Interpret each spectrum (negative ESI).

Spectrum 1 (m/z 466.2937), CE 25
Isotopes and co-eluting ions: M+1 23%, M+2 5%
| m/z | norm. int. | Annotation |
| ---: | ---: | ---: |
| 466.2912 | 39 | C22H45NO7P- precursor |
| 269.2485 | 100 | C17H33O2- |
| 196.0374 | 9 | C5H11NO5P- |
Interpretation: A weak lead: LPE 17:0, C22H46NO7P, [M-H]-. Retention 2.5 min.

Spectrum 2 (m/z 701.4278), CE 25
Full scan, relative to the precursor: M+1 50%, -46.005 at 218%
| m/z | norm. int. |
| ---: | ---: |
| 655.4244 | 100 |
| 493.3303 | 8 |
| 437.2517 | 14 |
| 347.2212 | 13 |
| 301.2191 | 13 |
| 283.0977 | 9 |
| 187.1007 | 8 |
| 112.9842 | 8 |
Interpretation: Tentative composition C40H61O10-. This scan alone may not settle the call. Retention 2.3 min.

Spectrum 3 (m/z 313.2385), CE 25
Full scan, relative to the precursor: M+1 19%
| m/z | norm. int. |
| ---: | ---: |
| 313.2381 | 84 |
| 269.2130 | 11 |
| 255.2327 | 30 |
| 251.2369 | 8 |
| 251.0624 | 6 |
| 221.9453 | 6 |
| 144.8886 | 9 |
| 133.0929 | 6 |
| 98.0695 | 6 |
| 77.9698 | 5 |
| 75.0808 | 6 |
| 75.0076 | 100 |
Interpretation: C18H33O4-; most likely C18H34O4 as [M-H]-. No structure assigned. Retention 2.3 min.

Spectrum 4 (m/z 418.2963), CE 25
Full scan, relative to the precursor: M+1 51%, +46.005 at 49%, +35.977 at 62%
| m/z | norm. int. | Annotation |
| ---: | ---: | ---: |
| 418.2967 | 100 | C25H40NO4- precursor |
| 374.3060 | 10 | C24H40NO2- (loss of CO2) |
| 350.2747 | 10 |  |
| 270.1457 | 9 |  |
| 180.0656 | 40 | C9H10NO3- |
Interpretation: Tentative composition C25H40NO4-. Retention 2.4 min.
Candidates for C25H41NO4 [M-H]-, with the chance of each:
- Tyr-C16:0, CCCCCCCCCCCCCCCC(=O)NC(Cc1ccc(O)cc1)C(=O)O (0.38)
- CCCCCCCCCCCCCCCC(=O)NC(Cc1ccccc1O)C(=O)O (in silico) (0.04)
- something else (0.58)

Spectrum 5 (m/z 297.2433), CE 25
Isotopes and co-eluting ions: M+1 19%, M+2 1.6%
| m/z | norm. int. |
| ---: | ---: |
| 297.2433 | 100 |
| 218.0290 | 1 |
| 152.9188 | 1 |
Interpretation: Tentative composition C18H33O3-. This scan alone may not settle the call. Retention 2.6 min.

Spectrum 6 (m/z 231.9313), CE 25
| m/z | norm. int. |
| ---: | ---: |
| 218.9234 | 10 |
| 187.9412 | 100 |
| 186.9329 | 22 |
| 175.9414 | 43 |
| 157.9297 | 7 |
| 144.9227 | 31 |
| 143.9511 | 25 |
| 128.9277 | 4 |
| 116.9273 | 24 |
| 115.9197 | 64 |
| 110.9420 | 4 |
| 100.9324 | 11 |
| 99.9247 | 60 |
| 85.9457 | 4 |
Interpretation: Likely inorganic or metal-containing ion. Retention 2.1 min.

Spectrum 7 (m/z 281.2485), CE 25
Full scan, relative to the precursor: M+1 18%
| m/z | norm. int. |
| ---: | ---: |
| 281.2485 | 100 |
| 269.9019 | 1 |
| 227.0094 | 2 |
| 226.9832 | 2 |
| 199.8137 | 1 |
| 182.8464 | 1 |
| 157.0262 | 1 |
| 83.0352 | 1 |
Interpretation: The ion is C18H33O2-. Possibly formed in the source. Retention 2.3 min.

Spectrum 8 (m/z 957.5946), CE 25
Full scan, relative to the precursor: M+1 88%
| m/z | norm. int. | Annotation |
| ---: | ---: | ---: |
| 478.2936 | 100 | C23H45NO7P- |
| 301.2416 | 3 |  |
| 281.2484 | 86 | C18H33O2- |
| 214.0493 | 3 |  |
| 196.0365 | 7 |  |
Interpretation: Tentative composition C46H91N2O14P2-. Likely class: Glycerophospholipids. Retention 2.2 min.

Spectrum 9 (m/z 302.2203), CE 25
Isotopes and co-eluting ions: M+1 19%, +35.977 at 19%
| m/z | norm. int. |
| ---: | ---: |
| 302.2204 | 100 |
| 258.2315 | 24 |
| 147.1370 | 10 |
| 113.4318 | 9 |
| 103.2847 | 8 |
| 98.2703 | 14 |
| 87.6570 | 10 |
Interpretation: Tentative composition C20H29O2-. What was isolated is the M+1 isotope of that ion. Retention 2.5 min.

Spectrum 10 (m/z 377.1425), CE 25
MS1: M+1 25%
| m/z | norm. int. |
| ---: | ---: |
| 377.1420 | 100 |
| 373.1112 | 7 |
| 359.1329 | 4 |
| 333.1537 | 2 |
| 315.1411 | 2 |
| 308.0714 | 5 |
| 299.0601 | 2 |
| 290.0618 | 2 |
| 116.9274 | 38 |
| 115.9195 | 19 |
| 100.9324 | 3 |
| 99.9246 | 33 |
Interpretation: Reads as iron adduct ion (FeC16H32NO3Cl-). Retention 2.6 min.

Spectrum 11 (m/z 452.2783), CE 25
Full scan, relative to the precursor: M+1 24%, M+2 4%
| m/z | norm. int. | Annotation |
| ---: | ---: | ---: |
| 452.2785 | 36 | C21H43NO7P- precursor |
| 255.2328 | 100 | C16H31O2- |
| 196.0375 | 10 | C5H11NO5P- |
Interpretation: Likely the lipid LPE 16:0 (C21H44NO7P, [M-H]-). Retention 2.2 min.

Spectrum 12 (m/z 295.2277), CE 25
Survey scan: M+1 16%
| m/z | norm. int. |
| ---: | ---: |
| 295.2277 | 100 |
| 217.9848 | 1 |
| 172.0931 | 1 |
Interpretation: Tentative composition C18H31O3-. This scan alone may not settle the call. Retention 2.1 min.

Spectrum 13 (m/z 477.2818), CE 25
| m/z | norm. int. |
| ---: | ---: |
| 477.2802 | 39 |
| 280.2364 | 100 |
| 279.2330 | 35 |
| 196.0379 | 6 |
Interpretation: The ion is C23H43NO7P-. What was isolated is the M+1 isotope of that ion. Retention 2.1 min.

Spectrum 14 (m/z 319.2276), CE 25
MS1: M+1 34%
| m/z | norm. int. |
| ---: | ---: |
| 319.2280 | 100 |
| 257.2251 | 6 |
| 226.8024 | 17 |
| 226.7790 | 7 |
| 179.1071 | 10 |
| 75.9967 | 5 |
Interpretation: Tentative composition C20H31O3-. Retention 2.2 min.

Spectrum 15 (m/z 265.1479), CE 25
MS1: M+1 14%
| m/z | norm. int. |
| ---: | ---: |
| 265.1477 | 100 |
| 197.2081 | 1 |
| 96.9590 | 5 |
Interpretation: Likely inorganic or metal-containing ion. This scan alone may not settle the call. Retention 2.4 min.

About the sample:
Organism: Mus musculus
MS platform: Thermo Q Exactive Plus Orbitrap
Preparation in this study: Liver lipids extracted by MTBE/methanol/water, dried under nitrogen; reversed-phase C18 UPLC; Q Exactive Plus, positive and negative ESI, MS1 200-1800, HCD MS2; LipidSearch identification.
Run details: treatment: 24 h fasting then N-acetylcysteine; genotype: wild type; material: liver; method: negative mode, reversed phase C18; time: 3 h NAC
Dataset: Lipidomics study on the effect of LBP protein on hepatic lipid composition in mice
